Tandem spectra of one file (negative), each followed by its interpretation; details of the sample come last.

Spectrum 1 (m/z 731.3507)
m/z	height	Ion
59.014	0.16	C2H3O2-
71.014	0.13	C3H3O2-
89.024	0.13	C3H5O3-
101.024	0.15	C4H5O3-
113.025	0.10	C5H5O3-
119.035	0.08	C4H7O4-
164.048	0.07	C9H8O3-•
618.291	0.24	C29H46O14-•
687.363	0.09
731.354	1.00	C35H55O16- precursor
Annotation: Best ion formula, uncertain: C35H55O16-. Energy setting: 27.5.

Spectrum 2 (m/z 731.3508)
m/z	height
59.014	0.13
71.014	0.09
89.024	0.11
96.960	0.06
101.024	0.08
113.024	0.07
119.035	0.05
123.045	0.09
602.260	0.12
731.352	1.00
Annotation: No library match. Candidate ion formulas, none certain: C35H55O16- 0.78. Top candidate: [M-H]- of C35H56O16. If C35H55O16-: assigned ions: 123.045 C7H7O2-, 119.035 C4H7O4-, 113.024 C5H5O3-, 101.024 C4H5O3-, 89.024 C3H5O3-, 71.014 C3H3O2-, 59.014 C2H3O2-. Energy setting: 27.5.

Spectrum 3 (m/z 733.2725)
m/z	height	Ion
59.014	1.00	C2H3O2-
71.014	0.05	C3H3O2-
73.029	0.03
101.024	0.03
113.024	0.03
161.045	0.05	C6H9O5-
Annotation: Best ion formula, uncertain: C36H45O16-. Energy setting: 27.5.
Chance of each structure for C35H44O14 [M+HCOO]-: COC(=O)C(OC(C)=O)C1C2(C)CC3(OC(C)=O)C(C2OC(C)=O)C(OC(C)=O)C2(O)C4CC(=O)OC(c5ccoc5)C4(C)CCC2C13C 0.11 | not listed 0.89

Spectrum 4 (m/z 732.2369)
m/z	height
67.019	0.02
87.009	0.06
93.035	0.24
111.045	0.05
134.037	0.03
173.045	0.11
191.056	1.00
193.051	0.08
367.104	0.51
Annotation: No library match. Candidate ion formulas, none certain: C31H42NO19- 0.79. If C31H42NO19-: main product ions: 367.104 C17H19O9-, 193.051 C10H9O4-, 191.056 C7H11O6-, 173.045 C7H9O5-, 111.045 C6H7O2-, 93.035 C6H5O-, 87.009 C3H3O3-. Energy setting: 27.5.

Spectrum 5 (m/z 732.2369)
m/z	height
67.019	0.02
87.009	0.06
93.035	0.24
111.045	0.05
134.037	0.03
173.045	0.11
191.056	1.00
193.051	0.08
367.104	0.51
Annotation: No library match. Candidate ion formulas, none certain: C31H42NO19- 0.79. If C31H42NO19-: fragments: 367.104 C17H19O9-, 193.051 C10H9O4-, 191.056 C7H11O6-, 173.045 C7H9O5-, 111.045 C6H7O2-, 93.035 C6H5O-, 87.009 C3H3O3-. Energy setting: 27.5.

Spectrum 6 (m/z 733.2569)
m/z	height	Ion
191.056	1.00	C7H11O6-
353.088	0.25	C16H17O9-
Annotation: Best ion formula, uncertain: C32H45O19-. Energy setting: 27.5.

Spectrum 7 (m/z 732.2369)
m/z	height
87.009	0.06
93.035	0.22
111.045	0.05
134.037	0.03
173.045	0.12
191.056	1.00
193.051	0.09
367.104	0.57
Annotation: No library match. Candidate ion formulas, none certain: C31H42NO19- 0.79. If C31H42NO19-: fragments: 367.104 C17H19O9-, 193.051 C10H9O4-, 191.056 C7H11O6-, 173.045 C7H9O5-, 111.045 C6H7O2-, 93.035 C6H5O-, 87.009 C3H3O3-. Energy setting: 27.5.

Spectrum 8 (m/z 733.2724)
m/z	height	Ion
59.014	1.00	C2H3O2-
85.029	0.07	C4H5O2-
Annotation: Best ion formula, uncertain: C36H45O16-. Energy setting: 27.5.
Chance of each structure for C35H44O14 [M+HCOO]-: COC(=O)C(OC(C)=O)C1C2(C)CC3(OC(C)=O)C(C2OC(C)=O)C(OC(C)=O)C2(O)C4CC(=O)OC(c5ccoc5)C4(C)CCC2C13C 0.11 | not listed 0.89

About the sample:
Study organism: Coptis chinensis
Mass spectrometer: Q Exactive
Dataset: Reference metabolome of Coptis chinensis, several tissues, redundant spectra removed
